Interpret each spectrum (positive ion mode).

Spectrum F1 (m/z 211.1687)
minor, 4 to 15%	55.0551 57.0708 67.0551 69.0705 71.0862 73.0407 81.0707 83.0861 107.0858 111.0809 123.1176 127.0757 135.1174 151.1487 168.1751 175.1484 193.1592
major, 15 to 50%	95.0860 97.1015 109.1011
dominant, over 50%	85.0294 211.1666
Neutral losses: 2 H2O to 175.1484, C2H4O2 to 151.1487. By mass alone: 151.1487 C11H19+, 135.1174 C10H15+, 127.0757 C7H11O2+, 123.1176 C9H15+, 111.0809 C7H11O+, 109.1011 C8H13+, 107.0858 C8H11+, 97.1015 C7H13+, 95.0860 C7H11+, 83.0861 C6H11+, 71.0862 C5H11+, 69.0705 C5H9+. Formula: undetermined. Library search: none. Elutes at 14.8 min. Collision energy 30.

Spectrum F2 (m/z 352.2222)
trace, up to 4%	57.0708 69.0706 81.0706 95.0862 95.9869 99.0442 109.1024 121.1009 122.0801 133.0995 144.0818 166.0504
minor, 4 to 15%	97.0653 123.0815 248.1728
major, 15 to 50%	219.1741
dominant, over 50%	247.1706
Tentative formulas, best first: C18H30N3O4+ 0.90. If right, neutral C18H29N3O4, [M+H]+. If C18H30N3O4+: peaks explained: 247.1706 C16H23O2+, 123.0815 C8H11O+, 97.0653 C6H9O+. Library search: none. Elutes at 14.8 min. Collision energy 30.

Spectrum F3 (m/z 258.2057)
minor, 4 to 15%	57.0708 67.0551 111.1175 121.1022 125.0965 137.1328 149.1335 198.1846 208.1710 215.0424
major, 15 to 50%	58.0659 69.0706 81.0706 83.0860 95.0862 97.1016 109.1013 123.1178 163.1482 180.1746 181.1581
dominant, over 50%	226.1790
C14H28NO3+; most likely C14H27NO3 as [M+H]+. No structure assigned. Class: Fatty Acyls. Estimated probability 0.94. Elutes at 15.0 min. Collision energy 30.
Possible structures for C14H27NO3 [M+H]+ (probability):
  COC(=O)CCCCCCCCCCCC(N)=O (in silico): 0.09
  14-amino-14-oxotetradecanoic acid, NC(=O)CCCCCCCCCCCCC(=O)O (in silico): 0.03
  not listed: 0.88
Annotated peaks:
  208.1710: C13H22NO+ loss of CH6O2
  180.1746: C12H22N+ loss of C2H6O3
  163.1482: C12H19+ loss of C2H9NO3
  149.1335: C11H17+
  137.1328: C10H17+
  125.0965: C8H13O+
  123.1178: C9H15+
  121.1022: C9H13+
  111.1175: C8H15+
  109.1013: C8H13+
  97.1016: C7H13+
  95.0862: C7H11+
  83.0860: C6H11+
  81.0706: C6H9+
  69.0706: C5H9+
  67.0551: C5H7+
  58.0659: C3H8N+
  57.0708: C4H9+

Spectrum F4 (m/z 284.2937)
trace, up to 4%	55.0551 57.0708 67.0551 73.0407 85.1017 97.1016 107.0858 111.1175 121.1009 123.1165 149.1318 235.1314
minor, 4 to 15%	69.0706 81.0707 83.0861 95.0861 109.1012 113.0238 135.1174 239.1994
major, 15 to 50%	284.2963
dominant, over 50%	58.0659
Ion formula probably C18H38NO+. This ion alone may not settle the call. Estimated probability 0.62. Elutes at 15.3 min. Collision energy 30.
Annotated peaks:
  284.2963: C18H38NO+ (precursor)
  135.1174: C10H15+
  109.1012: C8H13+
  95.0861: C7H11+
  83.0861: C6H11+
  81.0707: C6H9+
  69.0706: C5H9+

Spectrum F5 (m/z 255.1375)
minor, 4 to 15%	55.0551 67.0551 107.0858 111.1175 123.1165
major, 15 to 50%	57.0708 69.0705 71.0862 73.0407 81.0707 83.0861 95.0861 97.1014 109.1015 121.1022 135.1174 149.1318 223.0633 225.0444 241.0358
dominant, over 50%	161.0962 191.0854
C17H19O2+; most likely C17H18O2 as [M+H]+. No structure assigned. Estimated probability 0.90. Elutes at 15.3 min. Collision energy 30.
Annotated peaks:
  191.0854: C15H11+ loss of C2H8O2
  161.0962: C11H13O+ loss of C6H6O
  135.1174: C10H15+
  123.1165: C9H15+
  121.1022: C9H13+
  109.1015: C8H13+
  107.0858: C8H11+
  97.1014: C7H13+
  95.0861: C7H11+
  83.0861: C6H11+
  81.0707: C6H9+
  71.0862: C5H11+
  69.0705: C5H9+
  67.0551: C5H7+
  57.0708: C4H9+
  55.0551: C4H7+

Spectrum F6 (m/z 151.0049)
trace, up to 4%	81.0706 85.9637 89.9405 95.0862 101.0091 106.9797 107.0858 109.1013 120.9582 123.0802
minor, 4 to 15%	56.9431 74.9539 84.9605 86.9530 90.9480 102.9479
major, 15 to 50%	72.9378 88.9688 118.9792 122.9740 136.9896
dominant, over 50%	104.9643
Likely inorganic or metal-containing ion. Estimated probability 0.80. Elutes at 15.4 min. Collision energy 30.

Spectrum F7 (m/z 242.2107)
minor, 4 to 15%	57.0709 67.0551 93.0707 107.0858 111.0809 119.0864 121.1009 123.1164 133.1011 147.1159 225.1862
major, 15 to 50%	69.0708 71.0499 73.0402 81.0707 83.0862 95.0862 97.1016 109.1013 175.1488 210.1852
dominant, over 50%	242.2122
C14H28NO2+; most likely C14H27NO2 as [M+H]+. No structure assigned. Estimated probability 0.75. Elutes at 15.4 min. Collision energy 30.
Possible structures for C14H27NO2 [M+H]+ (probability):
  methyl (Z)-13-aminotridec-8-enoate, COC(=O)CCCCCCC=CCCCCN: 0.33
  not listed: 0.67
Annotated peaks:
  242.2122: C14H28NO2+ (precursor)
  225.1862: C14H25O2+ loss of NH3
  210.1852: C13H24NO+ loss of CH4O
  175.1488: C13H19+ loss of CH9NO2
  133.1011: C10H13+
  123.1164: C9H15+
  121.1009: C9H13+
  119.0864: C9H11+
  111.0809: C7H11O+
  109.1013: C8H13+
  107.0858: C8H11+
  97.1016: C7H13+
  95.0862: C7H11+
  93.0707: C7H9+
  83.0862: C6H11+
  81.0707: C6H9+
  71.0499: C4H7O+
  69.0708: C5H9+
  67.0551: C5H7+
  57.0709: C4H9+

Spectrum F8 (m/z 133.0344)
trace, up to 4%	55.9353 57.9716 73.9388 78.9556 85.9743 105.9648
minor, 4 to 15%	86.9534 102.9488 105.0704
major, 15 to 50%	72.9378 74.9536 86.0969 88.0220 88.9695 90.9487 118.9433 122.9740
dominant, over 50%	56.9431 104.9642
Likely inorganic or metal-containing ion. Estimated probability 0.80. Elutes at 15.5 min. Collision energy 30.

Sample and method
Organism or sample type: Homo sapiens
Instrument: Agilent 6545 QTOF
Genotype: control (empty vector)
Strain: MDA-MB-231
Material: breast cancer cells
Extract: 80% methanol
This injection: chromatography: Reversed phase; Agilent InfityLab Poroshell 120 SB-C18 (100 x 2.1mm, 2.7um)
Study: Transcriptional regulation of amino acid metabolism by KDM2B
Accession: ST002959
